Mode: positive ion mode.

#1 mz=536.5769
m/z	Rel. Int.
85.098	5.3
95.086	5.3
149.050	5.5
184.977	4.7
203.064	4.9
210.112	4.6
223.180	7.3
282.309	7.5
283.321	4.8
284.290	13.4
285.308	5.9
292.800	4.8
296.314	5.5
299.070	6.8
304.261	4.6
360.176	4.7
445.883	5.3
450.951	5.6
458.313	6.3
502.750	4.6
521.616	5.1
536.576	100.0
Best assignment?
Best ion formula, uncertain: C36H74NO+. This scan alone may not settle the call. Observed at 12.1 min.

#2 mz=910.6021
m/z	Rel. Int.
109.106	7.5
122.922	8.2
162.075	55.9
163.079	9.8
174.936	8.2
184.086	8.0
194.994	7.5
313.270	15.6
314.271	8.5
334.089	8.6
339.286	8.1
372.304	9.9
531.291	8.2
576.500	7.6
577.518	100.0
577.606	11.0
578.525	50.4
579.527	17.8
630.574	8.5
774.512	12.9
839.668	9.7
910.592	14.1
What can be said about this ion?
Best ion formula, uncertain: C46H89NO14P+. Confidence 0.54. Observed at 13.2 min.
Structure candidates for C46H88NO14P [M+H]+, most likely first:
- CCCCCCC=CCCCCCCCCCC(=O)OCC(COP(=O)(O)OCC(CO)OC1OC(CO)C(O)C(O)C1N)OC(=O)CCCCCCCCCCCCCCC (0.13)
- something else (0.87)
Assigned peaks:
- m/z 162.075 C6H12NO4+
- m/z 314.271 C18H36NO3+
- m/z 531.291 C23H48O11P+
- m/z 576.500 C36H66NO4+
- m/z 577.518 C37H69O4+
- m/z 578.525 C33H73NO4P+
- m/z 910.592 C46H89NO14P+ precursor

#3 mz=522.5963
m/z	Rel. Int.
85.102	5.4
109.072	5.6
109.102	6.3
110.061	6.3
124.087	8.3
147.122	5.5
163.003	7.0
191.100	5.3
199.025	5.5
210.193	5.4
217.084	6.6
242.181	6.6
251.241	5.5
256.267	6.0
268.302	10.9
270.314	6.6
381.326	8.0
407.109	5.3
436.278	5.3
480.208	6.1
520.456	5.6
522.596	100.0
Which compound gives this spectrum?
Best ion formula, uncertain: C36H76N+. Observed at 11.9 min.

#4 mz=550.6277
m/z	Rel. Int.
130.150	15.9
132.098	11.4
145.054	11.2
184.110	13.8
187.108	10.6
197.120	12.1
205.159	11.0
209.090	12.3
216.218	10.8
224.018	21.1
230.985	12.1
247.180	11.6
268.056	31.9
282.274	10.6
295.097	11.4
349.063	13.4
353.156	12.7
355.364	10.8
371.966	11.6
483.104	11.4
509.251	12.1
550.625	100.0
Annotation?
Best ion formula, uncertain: C38H80N+. Much of the strong signal is not assigned to this ion. Observed at 13.2 min.

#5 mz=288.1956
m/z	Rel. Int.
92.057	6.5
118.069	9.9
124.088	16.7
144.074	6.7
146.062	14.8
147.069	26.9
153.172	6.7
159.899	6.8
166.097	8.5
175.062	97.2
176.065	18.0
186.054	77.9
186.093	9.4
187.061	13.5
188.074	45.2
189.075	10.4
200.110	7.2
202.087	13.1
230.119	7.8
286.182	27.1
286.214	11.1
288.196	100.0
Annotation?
Ion formula C18H26NO2+; adduct and structure open. This scan alone may not settle the call. Observed at 11.9 min.

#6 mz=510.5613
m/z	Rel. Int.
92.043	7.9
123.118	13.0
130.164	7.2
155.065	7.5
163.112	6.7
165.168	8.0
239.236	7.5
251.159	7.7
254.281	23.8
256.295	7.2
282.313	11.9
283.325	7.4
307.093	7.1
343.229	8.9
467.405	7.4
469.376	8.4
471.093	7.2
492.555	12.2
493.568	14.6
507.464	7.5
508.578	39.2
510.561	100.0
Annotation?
Best ion formula, uncertain: C34H72NO+. This scan alone may not settle the call. Observed at 12.4 min.

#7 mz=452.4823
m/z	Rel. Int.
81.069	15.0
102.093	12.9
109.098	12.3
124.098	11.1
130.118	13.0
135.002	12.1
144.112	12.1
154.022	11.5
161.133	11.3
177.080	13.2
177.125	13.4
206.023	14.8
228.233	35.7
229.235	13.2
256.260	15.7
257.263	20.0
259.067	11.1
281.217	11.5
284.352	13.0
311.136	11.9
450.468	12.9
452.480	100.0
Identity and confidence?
Best ion formula, uncertain: C30H62NO+. Much of the strong signal is not assigned to this ion. Observed at 12.1 min.

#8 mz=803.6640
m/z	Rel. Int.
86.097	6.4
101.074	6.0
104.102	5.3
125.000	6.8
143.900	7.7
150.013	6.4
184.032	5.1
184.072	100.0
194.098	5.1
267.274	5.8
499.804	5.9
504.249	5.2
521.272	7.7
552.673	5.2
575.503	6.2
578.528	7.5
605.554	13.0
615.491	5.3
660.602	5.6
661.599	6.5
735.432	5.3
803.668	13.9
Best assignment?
Best ion formula, uncertain: C45H92N2O7P+. Likely class: Glycerophospholipids. Confidence 0.74. Observed at 13.3 min.
Assigned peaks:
- m/z 86.097 C5H12N+
- m/z 125.000 C2H6O4P+
- m/z 184.072 C5H15NO4P+
- m/z 578.528 C33H73NO4P+
- m/z 660.602 C39H83NO4P+
- m/z 803.668 C45H92N2O7P+ precursor

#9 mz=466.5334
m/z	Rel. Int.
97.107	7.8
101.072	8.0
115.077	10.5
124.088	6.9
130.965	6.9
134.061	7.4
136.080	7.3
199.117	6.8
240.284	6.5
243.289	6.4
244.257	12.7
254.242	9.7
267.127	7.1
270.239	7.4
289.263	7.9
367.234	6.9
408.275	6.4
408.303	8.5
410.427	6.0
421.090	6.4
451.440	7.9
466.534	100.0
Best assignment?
Best ion formula, uncertain: C32H68N+. This scan alone may not settle the call. Observed at 12.9 min.

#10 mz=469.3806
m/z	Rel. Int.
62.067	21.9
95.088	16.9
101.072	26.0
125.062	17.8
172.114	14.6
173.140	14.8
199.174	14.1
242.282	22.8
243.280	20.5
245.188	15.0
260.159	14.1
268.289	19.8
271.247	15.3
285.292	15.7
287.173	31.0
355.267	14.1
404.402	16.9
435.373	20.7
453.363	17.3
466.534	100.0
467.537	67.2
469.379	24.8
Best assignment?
Unknown. Observed at 12.2 min.

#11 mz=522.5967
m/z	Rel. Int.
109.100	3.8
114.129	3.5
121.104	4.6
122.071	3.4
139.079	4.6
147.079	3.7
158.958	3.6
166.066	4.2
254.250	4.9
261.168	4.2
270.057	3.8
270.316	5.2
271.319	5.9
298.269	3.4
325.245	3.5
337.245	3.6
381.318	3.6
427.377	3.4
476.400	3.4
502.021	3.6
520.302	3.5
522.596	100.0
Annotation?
Best ion formula, uncertain: C36H76N+. Observed at 12.9 min.

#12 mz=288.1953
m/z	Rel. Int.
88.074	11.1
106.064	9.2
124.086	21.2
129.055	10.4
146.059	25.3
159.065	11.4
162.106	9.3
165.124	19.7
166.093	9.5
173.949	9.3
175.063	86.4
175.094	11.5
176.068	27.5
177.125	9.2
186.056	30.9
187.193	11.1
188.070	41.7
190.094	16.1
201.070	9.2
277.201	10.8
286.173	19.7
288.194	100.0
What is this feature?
Ion formula C18H26NO2+; adduct and structure open. Observed at 12.9 min.

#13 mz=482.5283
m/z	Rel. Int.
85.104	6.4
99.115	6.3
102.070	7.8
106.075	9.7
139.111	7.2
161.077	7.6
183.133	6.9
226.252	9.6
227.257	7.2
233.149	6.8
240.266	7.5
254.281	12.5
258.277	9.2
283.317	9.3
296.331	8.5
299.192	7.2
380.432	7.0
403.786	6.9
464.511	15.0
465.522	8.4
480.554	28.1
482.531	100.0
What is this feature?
Ion formula C32H68NO+; adduct and structure open. This scan alone may not settle the call. Observed at 12.0 min.

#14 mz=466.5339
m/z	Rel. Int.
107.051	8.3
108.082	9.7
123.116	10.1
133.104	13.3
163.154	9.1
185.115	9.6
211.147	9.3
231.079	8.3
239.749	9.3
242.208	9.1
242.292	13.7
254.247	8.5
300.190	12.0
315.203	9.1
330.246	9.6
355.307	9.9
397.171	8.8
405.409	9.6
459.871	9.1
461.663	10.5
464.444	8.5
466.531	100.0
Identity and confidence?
Best ion formula, uncertain: C32H68N+. This scan alone may not settle the call. Observed at 12.2 min.

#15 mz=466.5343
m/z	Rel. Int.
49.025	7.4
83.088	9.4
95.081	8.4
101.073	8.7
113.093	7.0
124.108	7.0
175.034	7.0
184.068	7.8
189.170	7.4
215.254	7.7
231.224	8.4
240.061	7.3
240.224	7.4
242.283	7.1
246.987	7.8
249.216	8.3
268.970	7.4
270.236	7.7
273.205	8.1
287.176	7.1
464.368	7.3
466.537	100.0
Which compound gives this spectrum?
Best ion formula, uncertain: C32H68N+. Observed at 11.8 min.

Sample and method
Organism or sample type: Pseudomonas aeruginosa
Acquired on: maXis
Study design: Pseudomonas aeruginosa strains were grown as cultures with or without bicarbonate, and the agar medium was sampled at positions through its depth and width (3D sectioning) for metabolomics. The design compares several strains (PAO1, PA14, and two cystic fibrosis isolates) with and without bicarbonate, along with medium controls.
Strain: PACF09
Treatment: no bicarbonate (control)
Project: Bicarbonate and Pseudomonas 3D
